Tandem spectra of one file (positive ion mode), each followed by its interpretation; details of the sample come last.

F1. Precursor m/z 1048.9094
264.268 : 7 = C18H34N+
586.591 : 5 = C40H76NO+
604.602 : 10 = C40H78NO2+
630.618 : 9 = C42H80NO2+
1030.899 : 100 = C64H120NO8+ loss of H2O
1048.910 : 47 = precursor
Annotation: Tentative composition C64H122NO9+. Eluted at 9.9 min.

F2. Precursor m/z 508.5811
256.299 : 3 = C17H38N+
284.331 : 4 = C19H42N+
506.962 : 7
508.579 : 100 = precursor
Annotation: Composition C35H74N+; not identified further. Likely class: Organonitrogen compounds. Eluted at 9.9 min.
Ranked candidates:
N-hexadecyl-N-methyloctadecan-1-amine, CCCCCCCCCCCCCCCCCCN(C)CCCCCCCCCCCCCCCC as [M+H]+: 33%
heptadecyl-hexadecyl-dimethylazanium, CCCCCCCCCCCCCCCCC[N+](C)(C)CCCCCCCCCCCCCCCC as [M]+: 5%
other: 62%

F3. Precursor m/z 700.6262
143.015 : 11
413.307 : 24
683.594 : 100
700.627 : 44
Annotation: Tentative composition C42H86NO4S+. This ion alone may not settle the call. Eluted at 10.0 min.

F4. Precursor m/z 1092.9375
630.617 : 16 = C42H80NO2+
648.629 : 18 = C42H82NO3+
666.642 : 4 = C42H84NO4+
1074.927 : 100 = C66H124NO9+ loss of H2O
1092.938 : 35 = precursor
Annotation: Ion C66H126NO10+, likely [M+H]+ of C66H125NO10; structure open. Eluted at 10.0 min.
Ranked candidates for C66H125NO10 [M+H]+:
CCCCCCC=CCCCCCCCCCC(=O)OC1C(OCC(NC(=O)C(O)CCCCCCCCCCCCCCCCCCCCCC)C(O)C=CCCCCCCCCCCCCC)OC(CO)C(O)C1O: 15%
other: 85%

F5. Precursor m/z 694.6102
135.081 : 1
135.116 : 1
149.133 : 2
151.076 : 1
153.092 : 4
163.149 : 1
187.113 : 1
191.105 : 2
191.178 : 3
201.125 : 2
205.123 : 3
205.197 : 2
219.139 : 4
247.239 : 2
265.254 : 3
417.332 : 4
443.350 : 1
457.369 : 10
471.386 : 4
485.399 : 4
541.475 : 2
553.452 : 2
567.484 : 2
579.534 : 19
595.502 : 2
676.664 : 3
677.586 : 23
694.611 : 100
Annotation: Losses from the precursor: NH3 to 677.586. By mass alone: 163.149 C12H19+, 153.092 C9H13O2+, 149.133 C11H17+, 135.116 C10H15+, 135.081 C9H11O+. Eluted at 10.1 min.

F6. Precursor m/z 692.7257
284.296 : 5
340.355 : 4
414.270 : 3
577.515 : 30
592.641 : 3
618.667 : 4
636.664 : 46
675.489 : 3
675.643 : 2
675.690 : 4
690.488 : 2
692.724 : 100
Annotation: Likely inorganic or metal-containing ion. Eluted at 10.2 min.

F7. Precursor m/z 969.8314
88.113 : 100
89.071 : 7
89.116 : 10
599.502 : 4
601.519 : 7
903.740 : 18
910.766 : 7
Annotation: By mass alone: 89.071 C3H9N2O+, 88.113 C5H14N+. Eluted at 10.3 min.

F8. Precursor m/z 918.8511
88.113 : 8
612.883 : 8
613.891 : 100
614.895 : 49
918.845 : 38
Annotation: Tentative composition C58H112NO6+. This scan alone may not settle the call. Some main peaks are unassigned, so the spectrum may be mixed. Eluted at 10.4 min.

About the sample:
Source: Mus musculus
Study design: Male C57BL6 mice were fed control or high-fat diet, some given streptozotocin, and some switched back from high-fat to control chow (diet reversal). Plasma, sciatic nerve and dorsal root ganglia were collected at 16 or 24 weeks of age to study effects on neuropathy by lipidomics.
Time: 24 weeks of age
Strain: C57BL/6
Treatment: high-fat diet plus streptozotocin
Material: dorsal root ganglia
Dataset: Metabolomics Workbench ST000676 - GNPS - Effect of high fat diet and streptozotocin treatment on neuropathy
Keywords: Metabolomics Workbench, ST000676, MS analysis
